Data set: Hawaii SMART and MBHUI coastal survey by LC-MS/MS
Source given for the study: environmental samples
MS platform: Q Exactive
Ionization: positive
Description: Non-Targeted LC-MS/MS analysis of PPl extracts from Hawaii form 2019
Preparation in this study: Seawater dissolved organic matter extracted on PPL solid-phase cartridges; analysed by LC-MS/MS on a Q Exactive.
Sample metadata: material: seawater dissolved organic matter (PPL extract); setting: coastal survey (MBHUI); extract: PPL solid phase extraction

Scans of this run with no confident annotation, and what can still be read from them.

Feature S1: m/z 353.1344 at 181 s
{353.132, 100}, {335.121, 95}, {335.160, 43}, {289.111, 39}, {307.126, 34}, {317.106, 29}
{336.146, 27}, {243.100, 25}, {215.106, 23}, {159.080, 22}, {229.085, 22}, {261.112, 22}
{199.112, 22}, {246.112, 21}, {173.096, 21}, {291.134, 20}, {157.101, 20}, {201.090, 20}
Tentative composition C16H21N2O7+. The call may need more than this one scan.

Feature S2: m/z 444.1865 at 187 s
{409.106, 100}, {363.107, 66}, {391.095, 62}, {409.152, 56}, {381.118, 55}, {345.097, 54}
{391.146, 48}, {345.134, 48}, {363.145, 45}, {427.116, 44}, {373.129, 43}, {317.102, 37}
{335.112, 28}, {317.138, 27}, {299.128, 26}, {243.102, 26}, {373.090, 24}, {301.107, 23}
Ion C20H30NO10+, likely [M+NH4]+ of C20H26O10; structure open.

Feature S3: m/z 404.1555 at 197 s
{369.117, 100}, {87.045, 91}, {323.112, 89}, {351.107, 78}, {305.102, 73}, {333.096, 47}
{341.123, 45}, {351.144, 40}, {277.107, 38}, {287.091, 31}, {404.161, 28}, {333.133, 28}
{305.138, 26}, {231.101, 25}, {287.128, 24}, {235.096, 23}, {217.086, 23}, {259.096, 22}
Ion C17H26NO10+, likely [M+NH4]+ of C17H22O10; structure open.

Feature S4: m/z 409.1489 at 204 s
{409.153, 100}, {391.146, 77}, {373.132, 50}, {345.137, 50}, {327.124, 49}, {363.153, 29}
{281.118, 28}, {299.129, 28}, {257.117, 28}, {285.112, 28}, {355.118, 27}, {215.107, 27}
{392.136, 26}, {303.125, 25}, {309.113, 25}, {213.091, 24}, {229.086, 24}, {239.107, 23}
Neutral losses: 3 H2O to 355.118, C6H12O6 to 229.086.

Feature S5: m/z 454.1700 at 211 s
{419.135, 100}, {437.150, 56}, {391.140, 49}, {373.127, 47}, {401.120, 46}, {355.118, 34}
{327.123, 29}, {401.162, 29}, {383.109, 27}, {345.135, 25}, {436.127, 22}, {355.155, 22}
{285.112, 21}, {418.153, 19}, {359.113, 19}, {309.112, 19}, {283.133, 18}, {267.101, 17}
Neutral losses: H2O + NH3 to 419.135.

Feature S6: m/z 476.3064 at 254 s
{89.060, 100} = C4H9O2+ from *CCOCCO, {133.086, 70} = C6H13O3+ from *CCOCCOCCO, {395.132, 22}, {459.278, 16}, {177.112, 16} = C8H17O4+ from *CCOCCOCCOCCO, {423.126, 14}
{377.122, 13}, {405.153, 12}, {359.149, 12}, {87.045, 12} = C4H7O2+, {441.133, 12}, {189.092, 11} = C12H13O2+
{423.171, 10}, {335.112, 10}, {149.060, 9} = C9H9O2+, {153.055, 9} = C8H9O3+, {95.050, 9} = C6H7O+, {83.050, 9} = C5H7O+
[M+NH4]+ of C20H42O11, probably decaethylene glycol, OCCOCCOCCOCCOCCOCCOCCOCCOCCOCCO. Likely class: Organooxygen compounds.
Possible structures for C20H42O11 [M+NH4]+ (probability): decaethylene glycol, OCCOCCOCCOCCOCCOCCOCCOCCOCCOCCO: 0.85 | not listed: 0.15

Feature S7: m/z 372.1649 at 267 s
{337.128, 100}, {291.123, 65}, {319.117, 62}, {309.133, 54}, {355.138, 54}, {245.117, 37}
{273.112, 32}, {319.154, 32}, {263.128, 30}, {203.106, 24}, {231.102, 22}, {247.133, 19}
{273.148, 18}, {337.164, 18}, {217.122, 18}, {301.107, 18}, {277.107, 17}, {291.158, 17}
Ion C17H26NO8+, likely [M+NH4]+ of C17H22O8; structure open.

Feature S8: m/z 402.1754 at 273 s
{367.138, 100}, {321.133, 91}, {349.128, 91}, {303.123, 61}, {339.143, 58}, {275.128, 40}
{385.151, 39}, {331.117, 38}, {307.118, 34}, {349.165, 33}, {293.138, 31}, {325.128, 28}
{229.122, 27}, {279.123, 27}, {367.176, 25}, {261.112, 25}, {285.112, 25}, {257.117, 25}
Ion C18H28NO9+, likely [M+NH4]+ of C18H24O9; structure open.

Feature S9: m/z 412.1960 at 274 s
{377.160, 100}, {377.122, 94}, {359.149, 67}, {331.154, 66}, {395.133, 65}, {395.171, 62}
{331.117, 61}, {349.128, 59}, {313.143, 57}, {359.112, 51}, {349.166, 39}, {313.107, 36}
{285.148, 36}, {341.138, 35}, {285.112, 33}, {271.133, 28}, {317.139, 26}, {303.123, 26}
Ion C20H30NO8+, likely [M+NH4]+ of C20H26O8; structure open.

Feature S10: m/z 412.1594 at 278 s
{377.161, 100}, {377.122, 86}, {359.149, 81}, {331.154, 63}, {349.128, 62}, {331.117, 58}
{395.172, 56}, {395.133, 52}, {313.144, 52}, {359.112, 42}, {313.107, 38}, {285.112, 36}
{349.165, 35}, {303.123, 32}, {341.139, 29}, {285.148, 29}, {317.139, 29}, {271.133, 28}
Ion C19H26NO9+, likely [M+NH4]+ of C19H22O9; structure open.

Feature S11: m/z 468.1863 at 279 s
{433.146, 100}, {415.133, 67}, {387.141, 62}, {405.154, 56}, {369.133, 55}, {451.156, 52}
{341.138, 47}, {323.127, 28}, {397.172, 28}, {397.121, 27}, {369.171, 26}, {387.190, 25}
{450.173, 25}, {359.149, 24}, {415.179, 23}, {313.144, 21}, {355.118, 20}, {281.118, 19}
Ion C22H30NO10+, likely [M+NH4]+ of C22H26O10; structure open.

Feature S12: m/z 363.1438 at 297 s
{363.145, 100} = C19H23O7+ precursor, {345.135, 52} = C19H21O6+ (loss of H2O), {299.128, 49} = C18H19O4+ (loss of CH2O2 + H2O), {317.139, 47} = C18H21O5+ (loss of CH2O2), {345.173, 39}, {299.164, 36}
{257.116, 35}, {327.123, 34} = C19H19O5+ (loss of 2 H2O), {229.122, 32} = C15H17O2+ (loss of C4H6O5), {271.134, 31} = C17H19O3+ (loss of C2H4O4), {327.160, 31}, {253.122, 28} = C17H17O2+ (loss of C2H6O5)
{211.112, 27} = C15H15O+ (loss of C4H8O6), {157.101, 26} = C12H13+, {173.096, 26} = C12H13O+ (loss of C7H10O6), {159.117, 25} = C12H15+, {243.101, 24}, {285.113, 23} = C17H17O4+ (loss of C2H6O3)
Ion C19H23O7+, likely [M+H]+ of C19H22O7; structure open.

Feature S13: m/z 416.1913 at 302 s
{381.154, 100}, {363.143, 87}, {335.149, 80} = C18H23O6+ (loss of CH7NO3), {317.139, 69} = C18H21O5+ (loss of CH9NO4), {353.159, 44}, {381.116, 41}
{345.133, 38} = C19H21O6+ (loss of H9NO3), {399.169, 36}, {321.134, 34} = C17H21O6+ (loss of C2H9NO3), {289.143, 32}, {299.128, 29} = C18H19O4+ (loss of CH11NO5), {335.112, 29}
{339.144, 29} = C17H23O7+ (loss of C2H7NO2), {307.154, 28} = C17H23O5+ (loss of C2H7NO4), {271.133, 27} = C17H19O3+ (loss of C2H11NO6), {275.128, 27} = C16H19O4+ (loss of C3H11NO5), {229.122, 24}, {233.118, 22} = C14H17O3+ (loss of C5H13NO6)
Ion C19H30NO9+, likely [M+NH4]+ of C19H26O9; structure open.

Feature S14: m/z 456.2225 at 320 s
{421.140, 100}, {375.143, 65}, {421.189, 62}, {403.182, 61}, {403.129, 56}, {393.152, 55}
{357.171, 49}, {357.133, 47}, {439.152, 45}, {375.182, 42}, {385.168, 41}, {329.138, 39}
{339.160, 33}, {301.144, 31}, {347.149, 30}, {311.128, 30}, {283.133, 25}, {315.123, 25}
Unassigned.

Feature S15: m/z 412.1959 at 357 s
{377.159, 100}, {395.170, 66} = C20H27O8+ (loss of NH3), {331.154, 61} = C19H23O5+ (loss of CH7NO3), {359.149, 52}, {349.165, 42} = C19H25O6+ (loss of CH5NO2), {313.144, 36} = C19H21O4+ (loss of CH9NO4)
{285.149, 28} = C18H21O3+ (loss of C2H9NO5), {303.159, 24} = C18H23O4+ (loss of C2H7NO4), {359.186, 20}, {271.133, 19} = C17H19O3+ (loss of C3H11NO5), {289.144, 18} = C17H21O4+ (loss of C3H9NO4), {335.149, 17}
{257.153, 17}, {317.138, 17} = C18H21O5+ (loss of C2H9NO3), {267.138, 17} = C18H19O2+ (loss of C2H11NO6), {341.139, 16} = C20H21O5+ (loss of H9NO3), {349.127, 16}, {287.164, 14} = C18H23O3+ (loss of C2H7NO5)
Ion C20H30NO8+, likely [M+NH4]+ of C20H26O8; structure open.

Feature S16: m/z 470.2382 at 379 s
{215.127, 100}, {435.161, 50}, {435.214, 48}, {389.202, 44}, {417.199, 44}, {417.152, 39}
{389.151, 37}, {371.186, 35} = C22H27O5+ (loss of CH9NO4), {399.185, 31}, {353.175, 29} = C22H25O4+ (loss of CH11NO5), {123.081, 27} = C8H11O+, {407.169, 26}
{107.086, 25} = C8H11+, {371.147, 24}, {361.165, 23} = C20H25O6+ (loss of C3H11NO3), {109.065, 23} = C7H9O+, {407.208, 23} = C22H31O7+ (loss of CH5NO2), {135.081, 23} = C9H11O+
Tentative composition C23H36NO9+. The call may need more than this one scan.

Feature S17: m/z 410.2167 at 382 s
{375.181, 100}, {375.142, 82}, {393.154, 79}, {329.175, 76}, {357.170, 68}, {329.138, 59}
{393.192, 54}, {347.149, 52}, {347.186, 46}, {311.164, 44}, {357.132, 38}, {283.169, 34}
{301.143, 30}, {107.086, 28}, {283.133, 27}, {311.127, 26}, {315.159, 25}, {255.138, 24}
Neutral losses: NH3 to 393.192, H2O + NH3 to 375.181. Fragments with one fitting formula: 107.086 C8H11+.

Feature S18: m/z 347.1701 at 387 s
{201.112, 100} = C10H17O4+ (loss of C6H10O4), {129.055, 82} = C6H9O3+, {111.044, 70} = C6H7O2+, {147.065, 65} = C6H11O4+, {101.060, 44} = C5H9O2+, {183.102, 17} = C10H15O3+ (loss of C6H12O5)
{83.050, 11} = C5H7O+, {329.174, 9}, {301.143, 6}, {283.169, 6}, {329.138, 6}, {301.179, 6}
{283.133, 5}, {288.217, 4}, {119.086, 4} = C9H11+, {159.117, 4} = C12H15+ (loss of C4H12O8), {171.117, 4} = C13H15+ (loss of C3H12O8)
Ion C16H27O8+, likely [M+H]+ of C16H26O8; structure open.
Possible structures for C16H26O8 [M+H]+ (probability): 6-[4-(5-carboxypentanoyloxy)butoxy]-6-oxohexanoic acid, O=C(O)CCCCC(=O)OCCCCOC(=O)CCCCC(=O)O: 0.46 | 6-[3-(5-carboxypentanoyloxy)butoxy]-6-oxohexanoic acid, CC(CCOC(=O)CCCCC(=O)O)OC(=O)CCCCC(=O)O: 0.15 | CC(COC(=O)CCCCC(=O)O)COC(=O)CCCCC(=O)O: 0.05 | not listed: 0.34

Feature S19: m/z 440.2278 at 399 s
{405.196, 100}, {359.185, 70} = C21H27O5+ (loss of CH7NO3), {387.182, 64} = C22H27O6+ (loss of 2 H2O + NH3), {423.209, 56}, {405.151, 42}, {377.155, 41}
{341.175, 40} = C21H25O4+ (loss of CH9NO4), {377.200, 38}, {313.180, 37} = C20H25O3+ (loss of C2H9NO5), {345.170, 31}, {369.169, 26}, {285.149, 23}
{359.148, 23}, {323.163, 23}, {423.159, 23}, {151.075, 22} = C9H11O2+, {173.096, 22} = C12H13O+, {107.086, 21} = C8H11+
Ion C22H34NO8+, likely [M+NH4]+ of C22H30O8; structure open. This scan alone may not settle the call.

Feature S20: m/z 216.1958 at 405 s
{163.148, 100} = C12H19+ (loss of 2 H2O + NH3), {86.097, 56} = C5H12N+ (loss of C7H14O2), {83.086, 53} = C6H11+ (loss of C6H15NO2), {170.118, 50}, {181.159, 43} = C12H21O+ (loss of H2O + NH3), {97.102, 42} = C7H13+ (loss of C5H13NO2)
{128.107, 39} = C7H14NO+ (loss of C5H12O), {107.086, 35} = C8H11+ (loss of C4H15NO2), {121.101, 34} = C9H13+ (loss of C3H13NO2), {81.070, 34} = C6H9+ (loss of C6H17NO2), {95.086, 25} = C7H11+ (loss of C5H15NO2), {97.065, 21} = C6H9O+ (loss of C6H17NO)
{198.185, 20} = C12H24NO+ (loss of H2O), {111.081, 20} = C7H11O+ (loss of C5H15NO), {93.070, 19} = C7H9+ (loss of C5H17NO2), {125.096, 15}, {139.112, 12} = C9H15O+ (loss of C3H11NO), {135.117, 12} = C10H15+ (loss of C2H11NO2)
Ion C12H26NO2+, likely [M+H]+ of C12H25NO2; structure open.
Possible structures for C12H25NO2 [M+H]+ (probability): 12-hydroxydodecanamide, NC(=O)CCCCCCCCCCCO: 0.16 | 12-Aminododecanoic acid, NCCCCCCCCCCCC(=O)O: 0.04 | not listed: 0.80

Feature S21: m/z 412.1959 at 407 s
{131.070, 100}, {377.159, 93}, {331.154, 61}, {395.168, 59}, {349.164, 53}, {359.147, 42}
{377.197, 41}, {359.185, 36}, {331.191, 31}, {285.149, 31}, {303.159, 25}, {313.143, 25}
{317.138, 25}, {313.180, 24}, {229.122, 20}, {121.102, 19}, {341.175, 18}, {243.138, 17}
Ion C20H30NO8+, likely [M+NH4]+ of C20H26O8; structure open.

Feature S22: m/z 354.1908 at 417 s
{337.164, 100}, {319.154, 97} = C18H23O5+ (loss of H2O + NH3), {291.159, 69} = C17H23O4+ (loss of CH5NO2), {273.149, 61} = C17H21O3+ (loss of CH7NO3), {301.144, 42} = C18H21O4+ (loss of 2 H2O + NH3), {245.153, 37}
{319.191, 33}, {255.139, 26} = C17H19O2+ (loss of CH9NO4), {231.138, 24} = C15H19O2+ (loss of C3H9NO4), {277.144, 24} = C16H21O4+ (loss of C2H7NO2), {301.180, 22}, {163.133, 19} = C8H19O3+ (loss of C10H9NO3)
{171.117, 19} = C13H15+ (loss of C5H13NO6), {173.133, 18} = C13H17+ (loss of C5H11NO6), {217.122, 18}, {354.195, 18} = C18H28NO6+ precursor, {227.143, 17} = C16H19O+ (loss of C2H9NO5), {133.102, 16} = C10H13+
Ion C18H28NO6+, likely [M+NH4]+ of C18H24O6; structure open.

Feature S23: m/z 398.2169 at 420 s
{363.180, 100} = C20H27O6+ (loss of H2O + NH3), {317.175, 66}, {345.170, 63} = C20H25O5+ (loss of 2 H2O + NH3), {335.186, 52} = C19H27O5+ (loss of CH5NO2), {381.196, 40}, {335.148, 37}
{363.142, 35}, {299.164, 33} = C19H23O3+ (loss of CH9NO4), {381.147, 29}, {321.169, 27}, {317.138, 26}, {303.159, 25} = C18H23O4+ (loss of C2H9NO3)
{133.101, 25} = C10H13+, {257.154, 24} = C17H21O2+ (loss of C3H11NO5), {121.102, 24} = C9H13+, {275.164, 23}, {109.065, 22} = C7H9O+, {107.086, 21} = C8H11+
Ion C20H32NO7+, likely [M+NH4]+ of C20H28O7; structure open.

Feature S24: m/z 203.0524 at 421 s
{203.052, 100} = C12H11OS+ precursor, {186.050, 48} = C12H10S+•, {125.006, 30} = C6H5OS+ (loss of C6H6), {133.050, 7}, {157.050, 7}, {109.011, 6} = C6H5S+ (loss of C6H6O)
{185.042, 4} = C12H9S+ (loss of H2O), {97.011, 4} = C5H5S+ (loss of C7H6O), {157.101, 4}, {129.018, 3}, {105.019, 3}, {97.102, 2}
{125.096, 2}, {107.086, 2}
[M+H]+ of C12H10OS; best candidate, uncertain: Diphenylsulfoxide, [O-][S+](c1ccccc1)c1ccccc1. Likely class: Benzene and substituted derivatives.
Possible structures for C12H10OS [M+H]+ (probability): Diphenylsulfoxide, [O-][S+](c1ccccc1)c1ccccc1: 0.62 | not listed: 0.38

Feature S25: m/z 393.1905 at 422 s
{393.191, 100} = C21H29O7+ precursor, {375.181, 52} = C21H27O6+ (loss of H2O), {357.169, 48}, {119.086, 42} = C9H11+, {329.174, 42}, {107.086, 35} = C8H11+
{157.101, 34}, {173.096, 33} = C12H13O+, {311.164, 32}, {95.086, 31} = C7H11+, {358.173, 31}, {283.168, 31}
{131.086, 30} = C10H11+, {197.132, 29} = C15H17+ (loss of C6H12O7), {133.101, 29} = C10H13+, {229.123, 28} = C15H17O2+ (loss of C6H12O5), {121.102, 28} = C9H13+, {93.070, 27} = C7H9+
Ion C21H29O7+, likely [M+H]+ of C21H28O7; structure open.
